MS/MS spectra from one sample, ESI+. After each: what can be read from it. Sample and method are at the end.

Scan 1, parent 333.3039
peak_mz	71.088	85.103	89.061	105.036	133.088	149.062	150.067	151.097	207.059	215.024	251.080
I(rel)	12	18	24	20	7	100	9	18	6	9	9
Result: Best ion formula, uncertain: C19H41O4+. A better scan would help confirm this. Much of the strong signal is not assigned to this ion. Eluted at 7.3 min.

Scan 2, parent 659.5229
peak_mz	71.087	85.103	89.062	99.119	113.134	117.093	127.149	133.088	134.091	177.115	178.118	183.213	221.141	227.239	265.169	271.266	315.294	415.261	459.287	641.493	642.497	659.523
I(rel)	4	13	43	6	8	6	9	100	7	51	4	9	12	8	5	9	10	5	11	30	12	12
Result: Best ion formula, uncertain: C39H72NaO6+. Eluted at 7.3 min.
Peak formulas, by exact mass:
85.103: C6H13+
99.119: C7H15+
113.134: C8H17+
117.093: C6H13O2+
127.149: C9H19+
183.213: C13H27+
221.141: C10H21O5+
227.239: C15H31O+
271.266: C17H35O2+
315.294: C19H39O3+
659.523: C39H72NaO6+ (precursor)

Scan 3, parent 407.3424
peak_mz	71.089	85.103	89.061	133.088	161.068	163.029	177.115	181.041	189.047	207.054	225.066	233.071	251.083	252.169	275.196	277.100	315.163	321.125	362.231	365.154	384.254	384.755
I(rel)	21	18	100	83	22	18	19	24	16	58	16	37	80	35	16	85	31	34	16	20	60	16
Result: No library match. Formula: undetermined. Small ions: 89.061 C4H9O2+, 85.103 C6H13+. Eluted at 7.4 min.

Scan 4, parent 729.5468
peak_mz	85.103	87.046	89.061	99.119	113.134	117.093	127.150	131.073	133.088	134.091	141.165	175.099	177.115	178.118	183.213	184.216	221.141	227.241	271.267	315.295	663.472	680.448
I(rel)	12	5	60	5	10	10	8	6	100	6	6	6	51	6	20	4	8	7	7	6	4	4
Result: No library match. Formula: undetermined. Small ions: 141.165 C10H21+, 113.134 C8H17+, 99.119 C7H15+, 89.061 C4H9O2+, 85.103 C6H13+. Eluted at 7.4 min.

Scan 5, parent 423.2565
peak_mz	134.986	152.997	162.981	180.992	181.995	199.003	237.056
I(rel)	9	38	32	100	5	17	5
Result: C20H40O7P+; most likely C20H39O7P as [M+H]+. No structure assigned. A better scan would help confirm this. Eluted at 7.5 min.
Peak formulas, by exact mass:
134.986: C3H4O4P+
152.997: C3H6O5P+
162.981: C4H4O5P+
180.992: C4H6O6P+
237.056: C8H14O6P+
Structure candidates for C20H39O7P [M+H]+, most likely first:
dibutyl 2-dibutoxyphosphorylbutanedioate, CCCCOC(=O)CC(C(=O)OCCCC)P(=O)(OCCCC)OCCCC (50%)
other (50%)

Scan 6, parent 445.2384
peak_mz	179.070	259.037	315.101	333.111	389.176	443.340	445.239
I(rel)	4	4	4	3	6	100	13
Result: Best ion formula, uncertain: C20H39NaO7P+. A better scan would help confirm this. Much of the strong signal is not assigned to this ion. Eluted at 7.5 min.

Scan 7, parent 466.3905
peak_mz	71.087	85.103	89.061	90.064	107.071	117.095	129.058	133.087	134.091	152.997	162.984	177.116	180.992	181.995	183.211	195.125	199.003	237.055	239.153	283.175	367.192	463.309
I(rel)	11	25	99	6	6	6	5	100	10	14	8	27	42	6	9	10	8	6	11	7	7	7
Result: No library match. Formula: undetermined. Small ions: 89.061 C4H9O2+, 85.103 C6H13+, 71.087 C5H11+. Eluted at 7.6 min.

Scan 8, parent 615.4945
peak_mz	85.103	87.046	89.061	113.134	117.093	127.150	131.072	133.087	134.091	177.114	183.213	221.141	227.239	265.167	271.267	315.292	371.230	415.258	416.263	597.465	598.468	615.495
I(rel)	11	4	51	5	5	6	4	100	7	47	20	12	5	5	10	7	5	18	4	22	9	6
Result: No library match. Ranked ion formulas (unconfirmed): C34H67N2O7+ 0.74. Under C34H67N2O7+: assigned ions: 315.292 C19H39O3+, 265.167 C12H25O6+, 227.239 C15H31O+, 183.213 C13H27+, 127.150 C9H19+, 117.093 C6H13O2+, 113.134 C8H17+, 85.103 C6H13+. Eluted at 7.6 min.

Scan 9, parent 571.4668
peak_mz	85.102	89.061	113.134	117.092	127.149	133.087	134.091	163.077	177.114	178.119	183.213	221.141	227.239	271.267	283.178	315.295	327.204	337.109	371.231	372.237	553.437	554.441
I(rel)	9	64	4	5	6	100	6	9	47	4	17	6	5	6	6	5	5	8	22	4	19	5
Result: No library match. Formula: undetermined. Small ions: 127.149 C9H19+, 89.061 C4H9O2+, 85.102 C6H13+. Eluted at 7.6 min.

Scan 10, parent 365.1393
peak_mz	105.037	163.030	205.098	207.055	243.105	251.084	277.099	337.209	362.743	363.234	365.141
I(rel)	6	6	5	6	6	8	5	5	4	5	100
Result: Best ion formula, uncertain: C20H22NaO5+. A better scan would help confirm this. Eluted at 7.7 min.

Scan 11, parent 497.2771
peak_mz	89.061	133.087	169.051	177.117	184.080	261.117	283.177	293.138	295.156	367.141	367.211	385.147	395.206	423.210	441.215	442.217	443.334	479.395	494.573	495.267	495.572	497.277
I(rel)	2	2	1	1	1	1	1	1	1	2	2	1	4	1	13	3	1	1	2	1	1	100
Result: Best ion formula, uncertain: C24H42NaO9+. A better scan would help confirm this. Eluted at 7.7 min.
Peak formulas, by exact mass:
89.061: C4H9O2+
133.087: C6H13O3+
169.051: C8H9O4+
283.177: C12H27O7+
293.138: C14H22NaO5+
367.141: C16H24NaO8+
385.147: C16H26NaO9+
441.215: C20H34NaO9+
497.277: C24H42NaO9+ (precursor)

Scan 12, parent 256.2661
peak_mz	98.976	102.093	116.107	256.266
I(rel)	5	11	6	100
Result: Tentatively Palmitamide, CCCCCCCCCCCCCCCC(N)=O or a related isomer (C16H33NO, [M+H]+). A better scan would help confirm this. Eluted at 7.8 min.
Peak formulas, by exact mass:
102.093: C5H12NO+
116.107: C6H14NO+
256.266: C16H34NO+ (precursor)
Structure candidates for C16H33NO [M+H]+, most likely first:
Palmitamide, CCCCCCCCCCCCCCCC(N)=O (33%)
N-tetradecylacetamide, CCCCCCCCCCCCCCNC(C)=O (11%)
N-(12-methyltridecyl)acetamide, CC(=O)NCCCCCCCCCCCC(C)C (5%)
N-dodecylbutanamide, CCCCCCCCCCCCNC(=O)CCC (4%)
other (47%)

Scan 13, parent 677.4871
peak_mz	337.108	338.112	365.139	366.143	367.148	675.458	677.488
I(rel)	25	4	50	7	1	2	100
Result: Best ion formula, uncertain: C34H70NaO11+. Another ion of the same compound would help confirm this. Eluted at 7.8 min.

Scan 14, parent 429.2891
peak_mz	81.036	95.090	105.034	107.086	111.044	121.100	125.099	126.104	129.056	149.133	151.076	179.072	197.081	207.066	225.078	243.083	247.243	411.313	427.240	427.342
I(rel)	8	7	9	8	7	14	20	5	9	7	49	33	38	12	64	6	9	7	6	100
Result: C23H41O7+; most likely C23H40O7 as [M+H]+. No structure assigned. A better scan would help confirm this. Eluted at 7.9 min.
Peak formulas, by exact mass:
81.036: C5H5O+
105.034: C7H5O+
107.086: C8H11+
111.044: C6H7O2+
121.100: C9H13+
129.056: C6H9O3+
149.133: C11H17+
151.076: C9H11O2+
179.072: C10H11O3+
197.081: C10H13O4+
207.066: C11H11O4+
225.078: C11H13O5+
247.243: C18H31+

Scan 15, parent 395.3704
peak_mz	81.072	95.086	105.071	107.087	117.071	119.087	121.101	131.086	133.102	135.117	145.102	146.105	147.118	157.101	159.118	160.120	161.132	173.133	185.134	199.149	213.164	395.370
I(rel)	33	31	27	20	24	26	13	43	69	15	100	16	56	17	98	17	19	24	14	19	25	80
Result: C29H47+; most likely C29H50O2 as [M+H-2H2O]+. No structure assigned. Class: Steroids and steroid derivatives. Eluted at 7.9 min.
Peak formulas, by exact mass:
81.072: C6H9+
95.086: C7H11+
105.071: C8H9+
107.087: C8H11+
117.071: C9H9+
119.087: C9H11+
121.101: C9H13+
131.086: C10H11+
133.102: C10H13+
135.117: C10H15+
145.102: C11H13+
147.118: C11H15+
157.101: C12H13+
159.118: C12H15+
161.132: C12H17+
173.133: C13H17+
185.134: C14H17+
199.149: C15H19+
213.164: C16H21+
395.370: C29H47+ (precursor)

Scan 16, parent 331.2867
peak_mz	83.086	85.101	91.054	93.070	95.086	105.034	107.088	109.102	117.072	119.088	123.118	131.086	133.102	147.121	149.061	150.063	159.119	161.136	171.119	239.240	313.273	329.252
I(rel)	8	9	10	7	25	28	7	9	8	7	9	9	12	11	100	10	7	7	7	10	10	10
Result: Best ion formula, uncertain: C19H39O4+. A better scan would help confirm this. Eluted at 8.0 min.

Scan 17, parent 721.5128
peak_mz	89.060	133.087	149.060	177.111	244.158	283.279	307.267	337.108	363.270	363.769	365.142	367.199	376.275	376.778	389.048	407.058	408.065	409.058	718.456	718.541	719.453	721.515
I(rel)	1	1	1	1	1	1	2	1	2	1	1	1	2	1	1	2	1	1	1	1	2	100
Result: Best ion formula, uncertain: C36H74NaO12+. Another ion of the same compound would help confirm this. Eluted at 8.0 min.

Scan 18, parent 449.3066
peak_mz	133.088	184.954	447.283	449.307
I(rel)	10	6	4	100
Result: Best ion formula, uncertain: C28H42NaO3+. Another ion of the same compound would help confirm this. Eluted at 8.0 min.

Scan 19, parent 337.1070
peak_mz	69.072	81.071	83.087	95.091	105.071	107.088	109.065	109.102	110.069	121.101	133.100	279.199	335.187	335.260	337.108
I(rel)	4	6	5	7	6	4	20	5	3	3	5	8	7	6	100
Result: C18H18NaO5+; most likely C18H18O5 as [M+Na]+. No structure assigned. A better scan would help confirm this. Eluted at 8.0 min.
Peak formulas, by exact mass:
81.071: C6H9+
83.087: C6H11+
105.071: C8H9+
109.102: C8H13+
121.101: C9H13+
337.108: C18H18NaO5+ (precursor)

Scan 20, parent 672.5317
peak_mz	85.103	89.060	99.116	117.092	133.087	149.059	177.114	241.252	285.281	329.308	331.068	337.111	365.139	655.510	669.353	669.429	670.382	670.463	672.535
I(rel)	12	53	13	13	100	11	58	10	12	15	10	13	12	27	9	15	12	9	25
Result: C34H74NO11+; most likely C34H70O11 as [M+NH4]+. No structure assigned. A better scan would help confirm this. Eluted at 8.0 min.
Peak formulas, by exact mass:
85.103: C6H13+
89.060: C4H9O2+
99.116: C7H15+
117.092: C6H13O2+
133.087: C6H13O3+
149.059: C9H9O2+
177.114: C8H17O4+
241.252: C16H33O+
285.281: C18H37O2+
329.308: C20H41O3+
672.535: C34H74NO11+ (precursor)
Structure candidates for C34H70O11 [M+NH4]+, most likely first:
CCCCCCCCCCCCCCOCCOCCOCCOCCOCCOCCOCCOCCOCCOCCO (32%)
other (68%)

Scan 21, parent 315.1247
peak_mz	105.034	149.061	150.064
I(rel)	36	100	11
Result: Likely Diethylene glycol dibenzoate, O=C(OCCOCCOC(=O)c1ccccc1)c1ccccc1 or a close isomer (C18H18O5, [M+H]+). Eluted at 8.0 min.
Peak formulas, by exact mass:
105.034: C7H5O+
149.061: C9H9O2+
Structure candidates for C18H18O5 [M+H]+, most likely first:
Diethylene glycol dibenzoate, O=C(OCCOCCOC(=O)c1ccccc1)c1ccccc1 (45%)
other (55%)

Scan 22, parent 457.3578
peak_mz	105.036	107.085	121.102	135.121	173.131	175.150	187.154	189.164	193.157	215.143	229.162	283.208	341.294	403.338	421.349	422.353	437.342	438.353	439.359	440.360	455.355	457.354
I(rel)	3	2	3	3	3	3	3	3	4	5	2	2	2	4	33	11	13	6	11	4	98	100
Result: Best ion formula, uncertain: C30H47O3+. What was isolated is the M+2 isotope of that ion. Eluted at 8.1 min.

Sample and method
Species: Homo sapiens
Instrument: maXis
Study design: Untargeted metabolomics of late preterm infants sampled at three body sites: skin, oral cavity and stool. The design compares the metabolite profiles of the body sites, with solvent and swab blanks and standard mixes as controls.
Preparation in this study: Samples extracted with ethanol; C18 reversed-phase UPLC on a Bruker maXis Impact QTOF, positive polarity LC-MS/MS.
Sample metadata: method: C18 RP-UPLC maXis Impact positive mode; material: feces; clinical group: healthy late preterm infant
MassIVE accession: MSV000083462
